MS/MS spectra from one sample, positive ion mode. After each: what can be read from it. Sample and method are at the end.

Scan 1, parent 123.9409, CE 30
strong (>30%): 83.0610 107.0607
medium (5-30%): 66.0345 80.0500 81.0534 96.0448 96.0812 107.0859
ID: No formula scored well. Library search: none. Elutes at 1360 s.

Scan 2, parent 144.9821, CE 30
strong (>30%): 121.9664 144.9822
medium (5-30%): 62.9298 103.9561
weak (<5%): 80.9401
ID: Likely inorganic or metal-containing ion. Elutes at 1360 s.

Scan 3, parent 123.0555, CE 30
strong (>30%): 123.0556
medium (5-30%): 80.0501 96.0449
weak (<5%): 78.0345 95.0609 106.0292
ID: Tentatively Nicotinamide, NC(=O)c1cccnc1 (C6H6N2O, [M+H]+). Class: Pyridines and derivatives. Elutes at 1361 s.
Peaks: 123.0556: C6H7N2O+ (precursor); 106.0292: C6H4NO+ (NH3 lost); 96.0449: C5H6NO+ (HCN lost); 80.0501: C5H6N+ (HNCO lost); 78.0345: C5H4N+ (CH3NO lost)
Chance of each structure for C6H6N2O [M+H]+: 0.64 Nicotinamide, NC(=O)c1cccnc1; 0.36 none of these

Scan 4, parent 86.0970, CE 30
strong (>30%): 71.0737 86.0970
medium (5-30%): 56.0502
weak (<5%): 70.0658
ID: Ion formula probably C5H12N+. Elutes at 1361 s.
Peaks: 86.0970: C5H12N+ (precursor); 56.0502: C3H6N+ (C2H6 lost)
Chance of each structure: 0.17 n,n,n-trimethylethenaminium, C=C[N+](C)(C)C as [M]+; 0.07 diethyl(methanidylidene)azanium, [CH-]=[N+](CC)CC as [M+H]+; 0.03 N-ethenyl-N-methylethanamine, C=CN(C)CC as [M+H]+; 0.73 none of these

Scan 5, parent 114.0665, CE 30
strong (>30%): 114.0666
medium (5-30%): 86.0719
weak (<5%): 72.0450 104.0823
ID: Likely Creatinine, CN1CC(=O)NC1=N or a close isomer (C4H7N3O, [M+H]+). Elutes at 1362 s.
Peaks: 114.0666: C4H8N3O+ (precursor); 86.0719: C3H8N3+ (CO lost); 72.0450: C3H6NO+ (CH2N2 lost)
Chance of each structure: 0.36 Creatinine, CN1CC(=O)NC1=N as [M+H]+; 0.05 Creatine, CN(CC(=O)O)C(=N)N as [M+H-H2O]+; 0.59 none of these

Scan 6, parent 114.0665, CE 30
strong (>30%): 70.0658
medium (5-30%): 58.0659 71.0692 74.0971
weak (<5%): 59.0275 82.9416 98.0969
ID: Ion formula probably C4H8N3O+. This scan alone may not settle the call. Elutes at 1362 s.

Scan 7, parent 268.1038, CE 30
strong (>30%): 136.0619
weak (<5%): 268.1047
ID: Tentatively Adenosine, Nc1ncnc2c1ncn2C1OC(CO)C(O)C1O (C10H13N5O4, [M+H]+). Class: Purine nucleosides. Elutes at 1362 s.
Peaks: 268.1047: C10H14N5O4+ (precursor); 136.0619: C5H6N5+
Chance of each structure for C10H13N5O4 [M+H]+: 0.64 Adenosine, Nc1ncnc2c1ncn2C1OC(CO)C(O)C1O; 0.36 none of these

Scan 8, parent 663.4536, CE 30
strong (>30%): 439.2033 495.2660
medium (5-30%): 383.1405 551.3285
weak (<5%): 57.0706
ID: Likely Tris(2,4-di-tert-butylphenyl)phosphate, CC(C)(C)c1ccc(OP(=O)(Oc2ccc(C(C)(C)C)cc2C(C)(C)C)Oc2ccc(C(C)(C)C)cc2C(C)(C)C)c(C(C)(C)C)c1 or a close isomer (C42H63O4P, [M+H]+). Class: Organic phosphoric acids and derivatives. Elutes at 1363 s.
Peaks: 551.3285: C34H48O4P+; 495.2660: C30H40O4P+; 439.2033: C26H32O4P+; 383.1405: C22H24O4P+
Chance of each structure for C42H63O4P [M+H]+: 0.43 Tris(2,4-di-tert-butylphenyl)phosphate, CC(C)(C)c1ccc(OP(=O)(Oc2ccc(C(C)(C)C)cc2C(C)(C)C)Oc2ccc(C(C)(C)C)cc2C(C)(C)C)c(C(C)(C)C)c1; 0.03 tris(3,5-ditert-butylphenyl) phosphate, CC(C)(C)c1cc(OP(=O)(Oc2cc(C(C)(C)C)cc(C(C)(C)C)c2)Oc2cc(C(C)(C)C)cc(C(C)(C)C)c2)cc(C(C)(C)C)c1; 0.54 none of these

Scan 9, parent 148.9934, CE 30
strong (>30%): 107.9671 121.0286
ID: Likely inorganic or metal-containing ion. This scan alone may not settle the call. Elutes at 1363 s.

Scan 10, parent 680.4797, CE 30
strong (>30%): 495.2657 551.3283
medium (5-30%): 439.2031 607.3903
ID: [M+NH4]+ of C42H63O4P; a weak lead is Tris(2,4-di-tert-butylphenyl)phosphate, CC(C)(C)c1ccc(OP(=O)(Oc2ccc(C(C)(C)C)cc2C(C)(C)C)Oc2ccc(C(C)(C)C)cc2C(C)(C)C)c(C(C)(C)C)c1 or something close to it. Class: Organic phosphoric acids and derivatives. Elutes at 1363 s.
Peaks: 607.3903: C38H56O4P+ (C4H11N lost); 551.3283: C34H48O4P+; 495.2657: C30H40O4P+; 439.2031: C26H32O4P+
Chance of each structure for C42H63O4P [M+NH4]+: 0.32 Tris(2,4-di-tert-butylphenyl)phosphate, CC(C)(C)c1ccc(OP(=O)(Oc2ccc(C(C)(C)C)cc2C(C)(C)C)Oc2ccc(C(C)(C)C)cc2C(C)(C)C)c(C(C)(C)C)c1; 0.68 none of these

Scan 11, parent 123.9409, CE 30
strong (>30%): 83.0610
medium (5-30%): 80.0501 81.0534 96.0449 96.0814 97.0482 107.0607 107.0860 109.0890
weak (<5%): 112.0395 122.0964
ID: No formula scored well. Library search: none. Elutes at 1364 s.

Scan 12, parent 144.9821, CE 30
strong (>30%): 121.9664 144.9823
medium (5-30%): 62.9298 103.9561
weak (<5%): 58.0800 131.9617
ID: Likely inorganic or metal-containing ion. Elutes at 1364 s.

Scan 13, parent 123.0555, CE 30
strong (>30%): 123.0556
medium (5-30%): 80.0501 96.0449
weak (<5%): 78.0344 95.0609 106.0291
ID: Tentatively Nicotinamide, NC(=O)c1cccnc1 (C6H6N2O, [M+H]+). Class: Pyridines and derivatives. Elutes at 1365 s.
Peaks: 123.0556: C6H7N2O+ (precursor); 106.0291: C6H4NO+ (NH3 lost); 96.0449: C5H6NO+ (HCN lost); 95.0609: C5H7N2+ (CO lost); 80.0501: C5H6N+ (HNCO lost); 78.0344: C5H4N+ (CH3NO lost)
Chance of each structure for C6H6N2O [M+H]+: 0.64 Nicotinamide, NC(=O)c1cccnc1; 0.36 none of these

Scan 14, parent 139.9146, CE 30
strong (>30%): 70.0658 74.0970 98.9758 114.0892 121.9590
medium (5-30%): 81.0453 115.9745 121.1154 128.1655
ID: No formula scored well. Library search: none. Elutes at 1365 s.

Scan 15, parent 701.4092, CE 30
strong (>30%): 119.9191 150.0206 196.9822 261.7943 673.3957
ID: Composition C42H63KO4P+; not identified further. Another ion of the same compound would help confirm this. Elutes at 1365 s.

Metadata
Organism or sample type: Mus musculus
Acquired on: Thermo Q Exactive HF-X Orbitrap
Study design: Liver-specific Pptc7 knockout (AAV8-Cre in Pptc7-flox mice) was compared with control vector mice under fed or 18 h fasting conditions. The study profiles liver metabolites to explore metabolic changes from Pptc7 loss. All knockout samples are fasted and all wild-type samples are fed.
Run details: material: Liver; method: HILIC positive mode; treatment: fasting 18 h; genotype: hepatic Pptc7 knockout; extract: acetonitrile/methanol/water 4/4/2
Dataset: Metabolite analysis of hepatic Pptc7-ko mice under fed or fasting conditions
